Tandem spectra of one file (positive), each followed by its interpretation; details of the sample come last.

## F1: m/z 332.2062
[167.0700,999] "C9H11O3+"
[149.0594,969] "C9H9O2+"
[137.0595,876] "C8H9O2+"
[288.0986,102]
[105.0334,73] "C7H5O+"
[150.0629,66]
[308.8998,49]
[113.0594,44] "C6H9O2+"
[123.0439,39]
[271.0962,36]
[283.0961,32]
Result: Likely formula C16H26O6 ([M+NH4]+, ion C16H30NO6+). This scan alone may not settle the call. Confidence 0.71. RT = 1.7 min

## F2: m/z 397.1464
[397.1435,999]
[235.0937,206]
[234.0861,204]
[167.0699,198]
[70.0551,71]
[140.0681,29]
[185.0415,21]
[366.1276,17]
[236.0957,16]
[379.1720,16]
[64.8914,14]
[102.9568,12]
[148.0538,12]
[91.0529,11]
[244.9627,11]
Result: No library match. Formula candidates: C17H26NaO9+ 0.51. The first would be C17H26O9 as [M+Na]+. Assuming C17H26NaO9+: main product ions: 235.0937 C11H16NaO4+, 185.0415 C6H10NaO5+, 167.0699 C9H11O3+. Mass differences fit C6H10O5 to 235.0937. RT = 1.8 min

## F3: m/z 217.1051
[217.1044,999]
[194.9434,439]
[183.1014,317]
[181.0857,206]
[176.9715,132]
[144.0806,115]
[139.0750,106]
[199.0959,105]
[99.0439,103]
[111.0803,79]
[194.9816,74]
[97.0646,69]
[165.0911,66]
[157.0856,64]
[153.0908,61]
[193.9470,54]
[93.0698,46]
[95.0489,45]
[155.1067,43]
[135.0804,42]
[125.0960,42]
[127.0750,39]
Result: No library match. No formula scored well. By mass alone: 157.0856 C8H13O3+, 155.1067 C9H15O2+, 153.0908 C9H13O2+, 127.0750 C7H11O2+, 111.0803 C7H11O+, 99.0439 C5H7O2+, 97.0646 C6H9O+, 95.0489 C6H7O+, 93.0698 C7H9+. RT = 1.6 min

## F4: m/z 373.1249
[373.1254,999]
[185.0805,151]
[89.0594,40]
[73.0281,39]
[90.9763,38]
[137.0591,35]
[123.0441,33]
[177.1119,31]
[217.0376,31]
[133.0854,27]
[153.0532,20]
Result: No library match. No formula scored well. By mass alone: 133.0854 C6H13O3+, 123.0441 C7H7O2+, 89.0594 C4H9O2+, 73.0281 C3H5O2+. RT = 1.7 min

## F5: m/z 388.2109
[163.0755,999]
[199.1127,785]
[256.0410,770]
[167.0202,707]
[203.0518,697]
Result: Tentative composition C22H30NO5+. This scan alone may not settle the call. RT = 1.7 min

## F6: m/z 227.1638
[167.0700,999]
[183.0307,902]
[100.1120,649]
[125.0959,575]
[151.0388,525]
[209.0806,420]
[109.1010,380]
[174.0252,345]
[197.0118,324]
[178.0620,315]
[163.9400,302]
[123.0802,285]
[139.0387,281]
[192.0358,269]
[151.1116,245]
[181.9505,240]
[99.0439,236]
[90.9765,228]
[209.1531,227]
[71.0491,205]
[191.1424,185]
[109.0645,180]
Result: Ion formula C13H23O3+; adduct and structure open. This scan alone may not settle the call. Much of the strong signal is not assigned to this ion. RT = 1.6 min

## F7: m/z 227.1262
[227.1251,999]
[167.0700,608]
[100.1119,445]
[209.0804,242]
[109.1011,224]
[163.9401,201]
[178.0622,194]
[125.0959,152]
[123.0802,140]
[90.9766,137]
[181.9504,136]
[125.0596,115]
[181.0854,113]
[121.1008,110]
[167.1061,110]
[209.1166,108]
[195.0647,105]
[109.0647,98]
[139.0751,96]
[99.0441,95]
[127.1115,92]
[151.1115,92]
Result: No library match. No formula scored well. Mass differences fit H2O to 209.1166, C2H6O to 181.0854, C2H4O2 to 167.1061. By mass alone: 151.1115 C10H15O+, 139.0751 C8H11O2+, 127.1115 C8H15O+, 125.0596 C7H9O2+, 123.0802 C8H11O+, 109.1011 C8H13+, 109.0647 C7H9O+, 99.0441 C5H7O2+. RT = 1.8 min

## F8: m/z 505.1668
[203.0524,999] "C6H12NaO6+"
[505.1668,510] "C23H30NaO11+ (precursor)"
[325.1028,157]
[137.0595,129] "C8H9O2+"
[497.1421,24]
[185.0810,22]
Result: Tentatively Hovetrichoside A, COc1cc(C(CO)C(OC2OC(CO)C(O)C(O)C2O)c2ccc(O)c(OC)c2)ccc1O or a related isomer (C23H30O11, [M+Na]+). Class: Stilbenes. Confidence 0.61. RT = 1.8 min.
Candidates for C23H30O11 [M+Na]+, with the chance of each: Hovetrichoside A, COc1cc(C(CO)C(OC2OC(CO)C(O)C(O)C2O)c2ccc(O)c(OC)c2)ccc1O (61%) | something else (39%)

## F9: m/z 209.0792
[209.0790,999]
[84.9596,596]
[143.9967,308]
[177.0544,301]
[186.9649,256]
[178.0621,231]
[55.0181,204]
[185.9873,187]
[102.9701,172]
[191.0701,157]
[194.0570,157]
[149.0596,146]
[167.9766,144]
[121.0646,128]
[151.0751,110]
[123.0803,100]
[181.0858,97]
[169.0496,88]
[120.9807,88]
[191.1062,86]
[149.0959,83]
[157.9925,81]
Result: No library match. No formula scored well. By mass alone: 169.0496 C8H9O4+, 149.0959 C10H13O+, 123.0803 C8H11O+, 121.0646 C8H9O+, 55.0181 C3H3O+. RT = 1.8 min

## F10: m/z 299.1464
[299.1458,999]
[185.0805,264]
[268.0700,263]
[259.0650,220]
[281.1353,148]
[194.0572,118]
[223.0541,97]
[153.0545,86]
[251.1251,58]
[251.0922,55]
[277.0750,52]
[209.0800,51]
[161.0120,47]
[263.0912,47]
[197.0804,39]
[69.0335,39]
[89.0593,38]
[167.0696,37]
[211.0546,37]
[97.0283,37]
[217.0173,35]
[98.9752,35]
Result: Tentative composition C13H24NaO6+. RT = 1.8 min

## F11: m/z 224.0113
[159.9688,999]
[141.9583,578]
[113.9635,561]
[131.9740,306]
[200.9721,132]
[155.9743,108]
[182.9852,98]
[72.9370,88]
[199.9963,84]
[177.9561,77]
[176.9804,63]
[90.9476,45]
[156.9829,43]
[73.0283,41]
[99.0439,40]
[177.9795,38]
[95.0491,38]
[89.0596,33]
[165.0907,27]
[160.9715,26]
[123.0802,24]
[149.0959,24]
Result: Likely iron adduct ion: FeC7H10N3O2+. Confidence 0.86. RT = 1.9 min

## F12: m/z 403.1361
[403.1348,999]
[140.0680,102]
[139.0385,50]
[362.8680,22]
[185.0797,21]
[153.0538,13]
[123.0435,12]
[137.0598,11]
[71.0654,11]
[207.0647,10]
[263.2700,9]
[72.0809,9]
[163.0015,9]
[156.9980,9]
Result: Tentative composition C19H24NaO8+. This scan alone may not settle the call. RT = 1.7 min

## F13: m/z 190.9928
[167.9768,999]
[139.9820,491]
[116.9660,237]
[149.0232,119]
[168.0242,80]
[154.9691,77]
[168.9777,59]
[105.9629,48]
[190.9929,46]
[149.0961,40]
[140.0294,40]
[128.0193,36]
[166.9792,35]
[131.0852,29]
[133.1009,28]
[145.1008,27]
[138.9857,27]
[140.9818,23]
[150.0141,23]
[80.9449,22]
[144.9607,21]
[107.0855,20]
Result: Likely inorganic or metal-containing ion. Confidence 0.80. RT = 1.8 min

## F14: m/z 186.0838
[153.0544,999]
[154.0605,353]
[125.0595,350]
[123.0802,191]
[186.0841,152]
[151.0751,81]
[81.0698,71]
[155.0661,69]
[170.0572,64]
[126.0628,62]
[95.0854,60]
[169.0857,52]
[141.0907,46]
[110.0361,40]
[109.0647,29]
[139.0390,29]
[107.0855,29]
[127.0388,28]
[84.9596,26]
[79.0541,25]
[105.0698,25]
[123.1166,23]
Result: Likely 3,4,5-Trimethoxyphenol, COc1cc(O)cc(OC)c1OC or a close isomer (C9H12O4, [M+H]+). Class: Phenols. The selected precursor is its M+1 isotope peak. Confidence 0.73. RT = 1.8 min

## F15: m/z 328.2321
[89.0596,999] "C4H9O2+"
[283.1747,841] "C12H27O7+"
[133.0857,664] "C6H13O3+"
[264.8723,269]
[282.8846,184]
[177.1124,182] "C8H17O4+"
[309.1656,161]
[226.8929,151]
[304.9000,141]
[254.8876,93]
[185.0807,86]
[208.8825,51]
[284.1773,46]
[236.8770,41]
[103.0388,41] "C4H7O3+"
[73.0284,34]
[276.9044,34]
[195.1232,33]
[99.0439,30]
[149.0593,29]
[95.0852,28]
[107.0701,26]
Result: Tentative composition C14H34NO7+. Class: Organooxygen compounds. Confidence 0.71. RT = 1.7 min.
Candidates for C14H30O7 [M+NH4]+, with the chance of each: CCOCCOCCOCCOCCOCCOCCO (28%) | CCC(O)COCCOCCOCCOCCOCCO (7%) | something else (65%)

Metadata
Source given for the study: built environment
Instrument: Q Exactive
Sample: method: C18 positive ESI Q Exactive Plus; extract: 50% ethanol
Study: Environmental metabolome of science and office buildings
